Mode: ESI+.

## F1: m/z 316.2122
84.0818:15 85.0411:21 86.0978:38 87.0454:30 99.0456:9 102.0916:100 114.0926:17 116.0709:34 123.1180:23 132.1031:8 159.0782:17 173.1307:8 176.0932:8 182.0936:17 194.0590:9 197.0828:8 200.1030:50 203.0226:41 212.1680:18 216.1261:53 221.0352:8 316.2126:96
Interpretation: Ion formula probably C16H30NO5+. Elutes at 1.1 min.

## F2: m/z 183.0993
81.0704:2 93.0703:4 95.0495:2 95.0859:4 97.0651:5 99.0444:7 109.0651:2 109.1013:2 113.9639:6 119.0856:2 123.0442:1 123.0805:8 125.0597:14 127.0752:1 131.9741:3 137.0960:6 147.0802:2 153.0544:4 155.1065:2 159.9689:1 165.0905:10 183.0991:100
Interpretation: Fragments with one fitting formula: 109.0651 C7H9O+. No confident formula. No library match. Elutes at 1.1 min.

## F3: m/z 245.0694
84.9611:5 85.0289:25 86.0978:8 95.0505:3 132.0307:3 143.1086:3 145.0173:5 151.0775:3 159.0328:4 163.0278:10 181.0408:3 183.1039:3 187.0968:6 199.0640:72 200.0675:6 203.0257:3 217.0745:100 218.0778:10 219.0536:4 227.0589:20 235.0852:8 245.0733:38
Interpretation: Reads as metal adduct ion. Confidence 0.85. Elutes at 1.1 min.

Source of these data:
Listed for the study as a whole: Homo sapiens, environmental samples
Instrument: Orbitrap (Q-Exactive)
Study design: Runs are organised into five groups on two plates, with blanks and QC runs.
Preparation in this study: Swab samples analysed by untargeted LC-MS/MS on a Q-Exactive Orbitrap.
Material: swab
Accession: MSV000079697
